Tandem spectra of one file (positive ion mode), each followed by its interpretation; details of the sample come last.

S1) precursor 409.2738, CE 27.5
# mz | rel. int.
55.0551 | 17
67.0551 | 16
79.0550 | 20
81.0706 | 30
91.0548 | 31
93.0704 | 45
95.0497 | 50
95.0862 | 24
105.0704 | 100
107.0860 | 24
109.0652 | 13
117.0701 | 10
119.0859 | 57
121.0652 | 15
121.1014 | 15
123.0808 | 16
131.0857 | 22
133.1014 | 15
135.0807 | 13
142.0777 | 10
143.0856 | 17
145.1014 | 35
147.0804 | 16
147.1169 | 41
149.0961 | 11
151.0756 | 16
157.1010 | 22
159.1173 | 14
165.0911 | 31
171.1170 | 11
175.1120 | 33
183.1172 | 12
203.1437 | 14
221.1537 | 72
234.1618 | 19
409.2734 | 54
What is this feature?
Likely formula C27H36O3 ([M+H]+, ion C27H37O3+). Estimated probability 0.81.
Annotated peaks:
55.0551: C4H7+
67.0551: C5H7+
79.0550: C6H7+
81.0706: C6H9+
91.0548: C7H7+
93.0704: C7H9+
95.0497: C6H7O+
95.0862: C7H11+
105.0704: C8H9+
107.0860: C8H11+
109.0652: C7H9O+
117.0701: C9H9+
119.0859: C9H11+
121.0652: C8H9O+
121.1014: C9H13+
123.0808: C8H11O+
131.0857: C10H11+
133.1014: C10H13+
135.0807: C9H11O+
142.0777: C11H10+•
143.0856: C11H11+
145.1014: C11H13+
147.0804: C10H11O+
147.1169: C11H15+
149.0961: C10H13O+
151.0756: C9H11O2+
157.1010: C12H13+
159.1173: C12H15+
165.0911: C10H13O2+
171.1170: C13H15+
175.1120: C12H15O+
183.1172: C14H15+
203.1437: C14H19O+
221.1537: C14H21O2+
234.1618: C15H22O2+•
409.2734: precursor
Structure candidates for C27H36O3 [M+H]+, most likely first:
Apo-10'-violaxanthal, CC(C=CC=O)=CC=CC=C(C)C=CC=C(C)C=CC12OC1(C)CC(O)CC2(C)C (23%)
CC(C=CC=O)=CC=CC=C(C)C=CC=C(C)C1C=C2C(C)(C)CC(O)CC2(C)O1 (in silico) (5%)
CC(=O)CCCC(C)(C)C(=O)C=CC(C)=CC=CC(C)=CC=CC=C(C)C=CC=O (3%)
not listed (69%)

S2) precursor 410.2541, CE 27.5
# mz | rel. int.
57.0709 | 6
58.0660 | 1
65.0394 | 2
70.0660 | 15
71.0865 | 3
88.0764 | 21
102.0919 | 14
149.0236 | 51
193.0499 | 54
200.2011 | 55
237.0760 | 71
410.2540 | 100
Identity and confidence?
Likely formula C22H35NO6 ([M+H]+, ion C22H36NO6+). Estimated probability 0.74.
Annotated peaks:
57.0709: C4H9+
70.0660: C4H8N+
71.0865: C5H11+
88.0764: C4H10NO+
102.0919: C5H12NO+
149.0236: C8H5O3+
193.0499: C10H9O4+
200.2011: C12H26NO+
237.0760: C12H13O5+
410.2540: precursor
Structure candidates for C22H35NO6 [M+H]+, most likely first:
CCCCCCCCN(CCO)CCOC(=O)c1ccc(C(=O)OCCO)cc1 (in silico) (16%)
not listed (84%)

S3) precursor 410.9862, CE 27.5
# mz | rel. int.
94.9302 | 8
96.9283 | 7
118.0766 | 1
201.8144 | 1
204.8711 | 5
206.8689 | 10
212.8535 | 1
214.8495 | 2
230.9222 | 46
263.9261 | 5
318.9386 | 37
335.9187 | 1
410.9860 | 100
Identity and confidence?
Likely inorganic or metal-containing ion. Estimated probability 0.80.

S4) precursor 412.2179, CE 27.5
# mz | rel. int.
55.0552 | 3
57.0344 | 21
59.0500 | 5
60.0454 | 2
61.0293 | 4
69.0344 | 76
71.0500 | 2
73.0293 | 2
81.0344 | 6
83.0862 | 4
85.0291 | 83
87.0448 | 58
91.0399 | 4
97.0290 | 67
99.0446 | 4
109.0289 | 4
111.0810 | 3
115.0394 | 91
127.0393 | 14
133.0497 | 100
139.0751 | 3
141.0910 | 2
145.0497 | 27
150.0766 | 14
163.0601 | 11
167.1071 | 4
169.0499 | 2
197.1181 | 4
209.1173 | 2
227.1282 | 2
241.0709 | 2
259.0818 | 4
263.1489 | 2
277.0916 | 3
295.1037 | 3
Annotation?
[M+NH4]+ of C17H30O10; a weak lead is CC(C)=CCCOC1OC(COC2OCC(O)(CO)C2O)C(O)C(O)C1O or something close to it. Likely class: Fatty Acyls. Estimated probability 0.52.
Annotated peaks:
57.0344: C3H5O+
59.0500: C3H7O+
61.0293: C2H5O2+
69.0344: C4H5O+
81.0344: C5H5O+
83.0862: C6H11+
85.0291: C4H5O2+
87.0448: C4H7O2+
91.0399: C3H7O3+
97.0290: C5H5O2+
109.0289: C6H5O2+
115.0394: C5H7O3+
127.0393: C6H7O3+
133.0497: C5H9O4+
145.0497: C6H9O4+
150.0766: C5H12NO4+
163.0601: C6H11O5+

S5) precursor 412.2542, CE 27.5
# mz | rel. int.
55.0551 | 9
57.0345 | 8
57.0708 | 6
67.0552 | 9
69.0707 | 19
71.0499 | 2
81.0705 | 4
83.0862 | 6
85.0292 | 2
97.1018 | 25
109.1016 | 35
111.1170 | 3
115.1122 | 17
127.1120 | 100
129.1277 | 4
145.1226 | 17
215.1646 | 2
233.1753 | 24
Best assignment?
By mass alone: 145.1226 C8H17O2+, 127.1120 C8H15O+, 115.1122 C7H15O+, 109.1016 C8H13+, 97.1018 C7H13+, 83.0862 C6H11+. Formula candidates: C18H38NO9+ (74% of fragment height). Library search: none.

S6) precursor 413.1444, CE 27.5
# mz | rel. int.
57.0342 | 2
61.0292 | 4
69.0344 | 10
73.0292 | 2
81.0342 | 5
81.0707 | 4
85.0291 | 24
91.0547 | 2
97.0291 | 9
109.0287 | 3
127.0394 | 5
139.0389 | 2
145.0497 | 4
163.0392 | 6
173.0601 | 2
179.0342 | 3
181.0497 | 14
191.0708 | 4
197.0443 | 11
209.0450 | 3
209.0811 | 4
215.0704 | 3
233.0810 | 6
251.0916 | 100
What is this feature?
Likely formula C19H24O10 ([M+H]+, ion C19H25O10+). Estimated probability 0.84.
Annotated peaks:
61.0292: C2H5O2+
69.0344: C4H5O+
81.0342: C5H5O+
81.0707: C6H9+
85.0291: C4H5O2+
97.0291: C5H5O2+
127.0394: C6H7O3+
145.0497: C6H9O4+
163.0392: C9H7O3+
181.0497: C9H9O4+
197.0443: C9H9O5+
209.0811: C11H13O4+
233.0810: C13H13O4+
251.0916: C13H15O5+

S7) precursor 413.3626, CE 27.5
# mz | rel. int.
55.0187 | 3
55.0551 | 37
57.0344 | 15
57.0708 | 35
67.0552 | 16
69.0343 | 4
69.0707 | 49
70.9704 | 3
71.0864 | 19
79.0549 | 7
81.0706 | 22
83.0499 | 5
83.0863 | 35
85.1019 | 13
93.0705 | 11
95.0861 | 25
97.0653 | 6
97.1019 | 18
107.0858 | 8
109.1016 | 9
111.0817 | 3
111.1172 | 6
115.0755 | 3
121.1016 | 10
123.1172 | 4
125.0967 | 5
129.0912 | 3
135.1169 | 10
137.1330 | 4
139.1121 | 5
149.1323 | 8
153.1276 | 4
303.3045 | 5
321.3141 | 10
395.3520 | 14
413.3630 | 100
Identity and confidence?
The ion is C25H49O4+. Estimated probability 1.00.
Annotated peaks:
55.0187: C3H3O+
55.0551: C4H7+
57.0344: C3H5O+
57.0708: C4H9+
67.0552: C5H7+
69.0343: C4H5O+
69.0707: C5H9+
71.0864: C5H11+
79.0549: C6H7+
81.0706: C6H9+
83.0499: C5H7O+
83.0863: C6H11+
85.1019: C6H13+
93.0705: C7H9+
95.0861: C7H11+
97.0653: C6H9O+
97.1019: C7H13+
107.0858: C8H11+
109.1016: C8H13+
111.1172: C8H15+
115.0755: C6H11O2+
121.1016: C9H13+
123.1172: C9H15+
125.0967: C8H13O+
129.0912: C7H13O2+
135.1169: C10H15+
137.1330: C10H17+
139.1121: C9H15O+
149.1323: C11H17+
153.1276: C10H17O+
303.3045: C22H39+
395.3520: C25H47O3+ (H2O lost)
413.3630: precursor

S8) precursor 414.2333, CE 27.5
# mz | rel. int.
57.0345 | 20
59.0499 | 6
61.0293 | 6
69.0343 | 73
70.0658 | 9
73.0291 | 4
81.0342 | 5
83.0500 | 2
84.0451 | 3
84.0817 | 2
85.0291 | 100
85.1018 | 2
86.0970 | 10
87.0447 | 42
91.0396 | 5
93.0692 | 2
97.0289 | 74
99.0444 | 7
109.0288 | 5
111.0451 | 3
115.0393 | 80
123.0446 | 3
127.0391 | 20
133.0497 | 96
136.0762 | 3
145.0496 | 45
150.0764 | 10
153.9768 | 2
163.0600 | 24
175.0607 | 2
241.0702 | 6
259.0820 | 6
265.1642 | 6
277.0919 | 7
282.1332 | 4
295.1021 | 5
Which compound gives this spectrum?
[M+NH4]+ of C17H32O10; a weak lead is hexyl 6-O-pentopyranosylhexopyranoside, CCCCCCOC1OC(COC2OCC(O)C(O)C2O)C(O)C(O)C1O or something close to it. Likely class: Fatty Acyls. Estimated probability 0.52.
Annotated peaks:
57.0345: C3H5O+
59.0499: C3H7O+
61.0293: C2H5O2+
69.0343: C4H5O+
81.0342: C5H5O+
85.0291: C4H5O2+
87.0447: C4H7O2+
91.0396: C3H7O3+
97.0289: C5H5O2+
99.0444: C5H7O2+
109.0288: C6H5O2+
115.0393: C5H7O3+
127.0391: C6H7O3+
133.0497: C5H9O4+
145.0496: C6H9O4+
150.0764: C5H12NO4+
163.0600: C6H11O5+
265.1642: C12H25O6+
282.1332: C14H20NO5+
Structure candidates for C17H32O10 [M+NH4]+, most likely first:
hexyl 6-O-pentopyranosylhexopyranoside, CCCCCCOC1OC(COC2OCC(O)C(O)C2O)C(O)C(O)C1O (42%)
1-Hexanol arabinosylglucoside, CCCCCCOC1OC(COC2OC(CO)C(O)C2O)C(O)C(O)C1O (9%)
not listed (49%)

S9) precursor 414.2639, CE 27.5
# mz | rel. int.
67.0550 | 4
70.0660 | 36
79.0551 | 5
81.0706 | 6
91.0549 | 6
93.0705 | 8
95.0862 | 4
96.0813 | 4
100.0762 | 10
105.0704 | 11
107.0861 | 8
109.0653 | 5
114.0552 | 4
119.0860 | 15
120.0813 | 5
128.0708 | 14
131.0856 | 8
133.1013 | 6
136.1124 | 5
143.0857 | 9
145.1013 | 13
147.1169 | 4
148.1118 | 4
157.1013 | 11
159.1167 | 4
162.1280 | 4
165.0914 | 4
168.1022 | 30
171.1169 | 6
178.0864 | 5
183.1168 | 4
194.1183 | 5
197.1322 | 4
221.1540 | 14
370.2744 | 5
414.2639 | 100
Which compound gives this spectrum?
Likely formula C25H35NO4 ([M+H]+, ion C25H36NO4+). Estimated probability 0.75.
Annotated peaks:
67.0550: C5H7+
70.0660: C4H8N+
79.0551: C6H7+
81.0706: C6H9+
91.0549: C7H7+
93.0705: C7H9+
95.0862: C7H11+
96.0813: C6H10N+
100.0762: C5H10NO+
105.0704: C8H9+
107.0861: C8H11+
109.0653: C7H9O+
114.0552: C5H8NO2+
119.0860: C9H11+
120.0813: C8H10N+
128.0708: C6H10NO2+
131.0856: C10H11+
133.1013: C10H13+
136.1124: C9H14N+
143.0857: C11H11+
145.1013: C11H13+
147.1169: C11H15+
148.1118: C10H14N+
157.1013: C12H13+
159.1167: C12H15+
162.1280: C11H16N+
165.0914: C10H13O2+
168.1022: C9H14NO2+
171.1169: C13H15+
178.0864: C10H12NO2+
183.1168: C14H15+
194.1183: C11H16NO2+
197.1322: C15H17+
221.1540: C14H21O2+
370.2744: C24H36NO2+ (CO2 lost)
414.2639: precursor

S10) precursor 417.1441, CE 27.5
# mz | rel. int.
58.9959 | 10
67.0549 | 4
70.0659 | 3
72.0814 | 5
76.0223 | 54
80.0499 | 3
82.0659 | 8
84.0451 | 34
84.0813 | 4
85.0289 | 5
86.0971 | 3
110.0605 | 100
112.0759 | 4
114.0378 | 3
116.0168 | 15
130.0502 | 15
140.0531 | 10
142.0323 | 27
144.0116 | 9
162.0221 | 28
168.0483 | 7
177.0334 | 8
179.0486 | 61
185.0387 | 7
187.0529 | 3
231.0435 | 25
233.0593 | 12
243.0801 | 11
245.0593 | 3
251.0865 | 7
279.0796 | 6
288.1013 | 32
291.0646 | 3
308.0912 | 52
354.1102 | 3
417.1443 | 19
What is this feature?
Likely formula C16H24N4O7S ([M+H]+, ion C16H25N4O7S+). Likely class: Carboxylic acids and derivatives. Estimated probability 0.83.
Annotated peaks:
58.9959: C2H3S+
72.0814: C4H10N+
76.0223: C2H6NS+
82.0659: C5H8N+
84.0451: C4H6NO+
85.0289: C4H5O2+
110.0605: C6H8NO+
116.0168: C4H6NOS+
130.0502: C5H8NO3+
140.0531: C7H10NS+
142.0323: C6H8NOS+
144.0116: C5H6NO2S+
162.0221: C5H8NO3S+
168.0483: C8H10NOS+
231.0435: C8H11N2O4S+
233.0593: C8H13N2O4S+
243.0801: C10H15N2O3S+
279.0796: C13H15N2O3S+
288.1013: C11H18N3O4S+
308.0912: C10H18N3O6S+
417.1443: precursor

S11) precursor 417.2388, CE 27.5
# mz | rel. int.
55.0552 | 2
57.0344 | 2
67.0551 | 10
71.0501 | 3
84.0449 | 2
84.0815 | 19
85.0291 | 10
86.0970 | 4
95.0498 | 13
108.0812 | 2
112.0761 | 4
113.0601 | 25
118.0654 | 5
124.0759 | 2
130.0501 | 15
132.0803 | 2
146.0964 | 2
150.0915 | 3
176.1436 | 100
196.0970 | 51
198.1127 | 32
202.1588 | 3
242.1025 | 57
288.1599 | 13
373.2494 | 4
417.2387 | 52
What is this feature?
Formula candidates: C23H33N2O5+ (89% of fragment height). If right, neutral C23H32N2O5, [M+H]+. Assuming C23H33N2O5+: fragments: 288.1599 C17H22NO3+, 242.1025 C11H16NO5+, 198.1127 C10H16NO3+, 196.0970 C10H14NO3+, 176.1436 C12H18N+, 130.0501 C5H8NO3+, 118.0654 C8H8N+, 113.0601 C6H9O2+, 112.0761 C6H10NO+, 95.0498 C6H7O+, 86.0970 C5H12N+, 85.0291 C4H5O2+, 84.0815 C5H10N+, 67.0551 C5H7+. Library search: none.

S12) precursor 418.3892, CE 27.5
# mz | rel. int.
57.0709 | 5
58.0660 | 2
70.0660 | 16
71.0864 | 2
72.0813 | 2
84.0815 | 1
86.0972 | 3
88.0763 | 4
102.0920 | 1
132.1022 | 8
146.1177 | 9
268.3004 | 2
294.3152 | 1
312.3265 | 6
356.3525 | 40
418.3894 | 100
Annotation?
Likely CCCCCCCCCCCCCCCCN(CCOCCO)CCOCCO or a close isomer (C24H51NO4, [M+H]+). Likely class: Organonitrogen compounds. Estimated probability 0.74.
Annotated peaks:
57.0709: C4H9+
58.0660: C3H8N+
70.0660: C4H8N+
71.0864: C5H11+
72.0813: C4H10N+
86.0972: C5H12N+
88.0763: C4H10NO+
132.1022: C6H14NO2+
146.1177: C7H16NO2+
268.3004: C18H38N+
312.3265: C20H42NO+
356.3525: C22H46NO2+ (C2H6O2 lost)
418.3894: precursor
Structure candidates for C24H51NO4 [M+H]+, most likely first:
CCCCCCCCCCCCCCCCN(CCOCCO)CCOCCO (74%)
not listed (26%)

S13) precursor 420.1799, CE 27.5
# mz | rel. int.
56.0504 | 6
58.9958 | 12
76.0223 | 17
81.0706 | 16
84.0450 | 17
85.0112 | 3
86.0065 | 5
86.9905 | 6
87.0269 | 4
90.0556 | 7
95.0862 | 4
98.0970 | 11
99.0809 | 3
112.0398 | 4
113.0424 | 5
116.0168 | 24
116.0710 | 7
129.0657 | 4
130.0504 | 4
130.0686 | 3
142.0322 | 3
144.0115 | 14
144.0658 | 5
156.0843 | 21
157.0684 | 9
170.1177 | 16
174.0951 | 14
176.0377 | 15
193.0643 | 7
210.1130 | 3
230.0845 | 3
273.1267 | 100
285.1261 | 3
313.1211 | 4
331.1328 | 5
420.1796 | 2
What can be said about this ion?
Likely formula C17H29N3O7S ([M+H]+, ion C17H30N3O7S+). Likely class: Carboxylic acids and derivatives. Estimated probability 0.76.
Annotated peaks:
56.0504: C3H6N+
58.9958: C2H3S+
76.0223: C2H6NS+
81.0706: C6H9+
84.0450: C4H6NO+
86.0065: C3H4NS+
86.9905: C3H3OS+
87.0269: C4H7S+
90.0556: C3H8NO2+
98.0970: C6H12N+
112.0398: C5H6NO2+
113.0424: C6H9S+
116.0168: C4H6NOS+
116.0710: C5H10NO2+
129.0657: C5H9N2O2+
144.0115: C5H6NO2S+
144.0658: C6H10NO3+
156.0843: C8H14NS+
157.0684: C8H13OS+
170.1177: C9H16NO2+
174.0951: C8H16NOS+
176.0377: C6H10NO3S+
273.1267: C12H21N2O3S+
313.1211: C14H21N2O4S+
331.1328: C14H23N2O5S+ (C3H7NO2 lost)
420.1796: precursor

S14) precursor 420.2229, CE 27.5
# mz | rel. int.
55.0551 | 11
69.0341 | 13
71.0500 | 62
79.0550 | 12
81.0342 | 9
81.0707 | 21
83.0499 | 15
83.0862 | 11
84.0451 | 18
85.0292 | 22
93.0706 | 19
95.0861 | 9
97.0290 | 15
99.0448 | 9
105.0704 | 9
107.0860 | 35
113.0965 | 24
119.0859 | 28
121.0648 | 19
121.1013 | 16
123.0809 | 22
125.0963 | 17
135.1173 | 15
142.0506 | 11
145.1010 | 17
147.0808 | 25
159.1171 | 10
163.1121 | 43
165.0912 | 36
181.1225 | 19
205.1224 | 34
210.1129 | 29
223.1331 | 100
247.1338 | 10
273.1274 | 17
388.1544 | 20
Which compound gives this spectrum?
Best ion formula, uncertain: C19H34NO9+. Estimated probability 0.82.
Annotated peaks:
55.0551: C4H7+
69.0341: C4H5O+
71.0500: C4H7O+
79.0550: C6H7+
81.0342: C5H5O+
81.0707: C6H9+
83.0499: C5H7O+
83.0862: C6H11+
85.0292: C4H5O2+
93.0706: C7H9+
95.0861: C7H11+
97.0290: C5H5O2+
99.0448: C5H7O2+
105.0704: C8H9+
107.0860: C8H11+
113.0965: C7H13O+
119.0859: C9H11+
121.0648: C8H9O+
121.1013: C9H13+
123.0809: C8H11O+
125.0963: C8H13O+
135.1173: C10H15+
145.1010: C11H13+
147.0808: C10H11O+
159.1171: C12H15+
163.1121: C11H15O+
165.0912: C10H13O2+
181.1225: C11H17O2+
205.1224: C13H17O2+
210.1129: C11H16NO3+
223.1331: C13H19O3+

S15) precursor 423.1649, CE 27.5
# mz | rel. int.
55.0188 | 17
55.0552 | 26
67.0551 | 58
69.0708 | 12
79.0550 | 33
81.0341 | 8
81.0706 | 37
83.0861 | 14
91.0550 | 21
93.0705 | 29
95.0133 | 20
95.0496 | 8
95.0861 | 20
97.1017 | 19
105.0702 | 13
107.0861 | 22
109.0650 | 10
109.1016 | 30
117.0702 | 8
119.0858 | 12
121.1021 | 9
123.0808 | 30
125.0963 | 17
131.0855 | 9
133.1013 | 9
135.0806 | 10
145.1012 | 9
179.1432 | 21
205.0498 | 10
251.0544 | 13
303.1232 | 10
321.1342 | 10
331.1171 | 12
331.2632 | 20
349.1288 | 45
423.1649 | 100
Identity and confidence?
Best ion formula, uncertain: C21H27O9+. Estimated probability 0.82.
Annotated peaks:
55.0188: C3H3O+
55.0552: C4H7+
67.0551: C5H7+
69.0708: C5H9+
79.0550: C6H7+
81.0341: C5H5O+
81.0706: C6H9+
83.0861: C6H11+
91.0550: C7H7+
93.0705: C7H9+
95.0133: C5H3O2+
95.0496: C6H7O+
95.0861: C7H11+
97.1017: C7H13+
105.0702: C8H9+
107.0861: C8H11+
109.0650: C7H9O+
109.1016: C8H13+
117.0702: C9H9+
119.0858: C9H11+
121.1021: C9H13+
123.0808: C8H11O+
125.0963: C8H13O+
131.0855: C10H11+
133.1013: C10H13+
135.0806: C9H11O+
145.1012: C11H13+
179.1432: C12H19O+
205.0498: C11H9O4+
303.1232: C17H19O5+
321.1342: C17H21O6+
331.1171: C18H19O6+ (C3H8O3 lost)
349.1288: C18H21O7+ (C3H6O2 lost)
423.1649: precursor

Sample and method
Organism listed for the study: Pleuropterus multiflorus
Acquired on: Q Exactive
Project: Reference metabolome of Pleuropterus multiflorus, several tissues, redundant spectra removed
